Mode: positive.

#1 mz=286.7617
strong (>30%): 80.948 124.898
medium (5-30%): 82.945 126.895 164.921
Reads as inorganic or metal-containing ion. RT 0.7 min.

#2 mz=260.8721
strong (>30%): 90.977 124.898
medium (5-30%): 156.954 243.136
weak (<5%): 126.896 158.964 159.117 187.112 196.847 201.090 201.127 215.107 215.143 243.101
Reads as inorganic or metal-containing ion. RT 0.7 min.

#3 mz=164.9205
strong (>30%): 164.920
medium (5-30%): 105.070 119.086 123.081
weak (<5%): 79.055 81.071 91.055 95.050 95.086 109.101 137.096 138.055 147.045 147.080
Unknown. RT 0.7 min.

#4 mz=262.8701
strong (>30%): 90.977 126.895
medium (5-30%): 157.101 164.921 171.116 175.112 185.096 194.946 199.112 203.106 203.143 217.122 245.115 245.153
Reads as inorganic or metal-containing ion. This scan alone may not settle the call. RT 0.7 min.

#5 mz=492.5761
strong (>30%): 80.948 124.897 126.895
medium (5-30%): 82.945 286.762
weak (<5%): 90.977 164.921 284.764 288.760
Reads as inorganic or metal-containing ion. RT 0.7 min.

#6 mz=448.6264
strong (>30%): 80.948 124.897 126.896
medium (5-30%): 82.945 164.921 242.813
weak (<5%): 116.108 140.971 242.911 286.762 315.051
Reads as inorganic or metal-containing ion. RT 0.7 min.

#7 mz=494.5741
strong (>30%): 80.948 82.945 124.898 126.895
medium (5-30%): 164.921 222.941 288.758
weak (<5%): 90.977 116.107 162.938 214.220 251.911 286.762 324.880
Reads as inorganic or metal-containing ion. RT 0.7 min.

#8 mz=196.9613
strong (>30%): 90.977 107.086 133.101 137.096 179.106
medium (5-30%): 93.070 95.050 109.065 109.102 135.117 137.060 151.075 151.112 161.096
Reads as inorganic or metal-containing ion. This scan alone may not settle the call. RT 0.8 min.

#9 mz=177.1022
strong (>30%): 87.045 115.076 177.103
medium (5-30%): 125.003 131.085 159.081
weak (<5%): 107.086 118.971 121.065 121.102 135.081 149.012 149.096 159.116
Small ions: 131.085 C10H11+. RT 0.8 min.

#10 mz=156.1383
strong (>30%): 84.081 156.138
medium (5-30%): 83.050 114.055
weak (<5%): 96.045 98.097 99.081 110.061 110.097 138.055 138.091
Tentatively Triacetonamine, CC1(C)CC(=O)CC(C)(C)N1 (C9H17NO, [M+H]+). RT 0.8 min.
Peaks: 83.050 = C5H7O+ (loss of C4H11N); 84.081 = C5H10N+ (loss of C4H8O); 110.097 = C7H12N+ (loss of C2H6O); 156.138 = precursor
Candidates for C9H17NO [M+H]+, with the chance of each: Triacetonamine, CC1(C)CC(=O)CC(C)(C)N1 0.63; 8-amino-2-methyloct-2-en-4-one, CC(C)=CC(=O)CCCCN 0.07; none of these 0.30

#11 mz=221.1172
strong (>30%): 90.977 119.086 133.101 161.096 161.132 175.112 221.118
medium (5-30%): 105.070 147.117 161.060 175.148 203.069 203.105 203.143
Ion formula C13H17O3+; adduct and structure open. RT 0.9 min.
Peaks: 105.070 = C8H9+; 119.086 = C9H11+; 133.101 = C10H13+ (loss of C3H4O3); 147.117 = C11H15+ (loss of C2H2O3); 161.060 = C10H9O2+ (loss of C3H8O); 161.096 = C11H13O+ (loss of C2H4O2); 175.112 = C12H15O+ (loss of CH2O2); 221.118 = precursor

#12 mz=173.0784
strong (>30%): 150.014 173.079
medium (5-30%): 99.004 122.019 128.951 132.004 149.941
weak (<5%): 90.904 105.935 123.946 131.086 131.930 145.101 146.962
Best ion formula, uncertain: C6H14NaO4+. This scan alone may not settle the call. RT 0.9 min.

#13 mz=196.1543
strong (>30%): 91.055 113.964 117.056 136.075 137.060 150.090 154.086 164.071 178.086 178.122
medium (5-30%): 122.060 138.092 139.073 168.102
Best ion formula, uncertain: C8H22NO4+. This spectrum alone may not be enough to confirm it. Some main peaks are unassigned, so the spectrum may be mixed. RT 1.0 min.

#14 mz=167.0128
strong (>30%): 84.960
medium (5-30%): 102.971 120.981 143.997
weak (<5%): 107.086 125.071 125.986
Reads as inorganic or metal-containing ion. RT 1.0 min.

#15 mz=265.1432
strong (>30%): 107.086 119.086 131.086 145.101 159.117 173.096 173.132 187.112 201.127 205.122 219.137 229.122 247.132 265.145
Ion formula C15H21O4+; adduct and structure open. RT 1.2 min.
Peaks: 107.086 = C8H11+; 119.086 = C9H11+; 131.086 = C10H11+; 145.101 = C11H13+; 159.117 = C12H15+; 173.096 = C12H13O+ (loss of C3H8O3); 173.132 = C13H17+ (loss of C2H4O4); 187.112 = C13H15O+ (loss of C2H6O3); 201.127 = C14H17O+ (loss of CH2O2 + H2O); 205.122 = C13H17O2+ (loss of C2H4O2); 229.122 = C15H17O2+ (loss of 2 H2O); 265.145 = precursor

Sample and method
Source given for the study: environmental samples
Acquired on: Q Exactive
Preparation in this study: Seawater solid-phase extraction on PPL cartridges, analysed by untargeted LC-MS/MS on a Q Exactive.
Extract: PPL solid-phase extraction
Material: coastal sea water DOM
Study: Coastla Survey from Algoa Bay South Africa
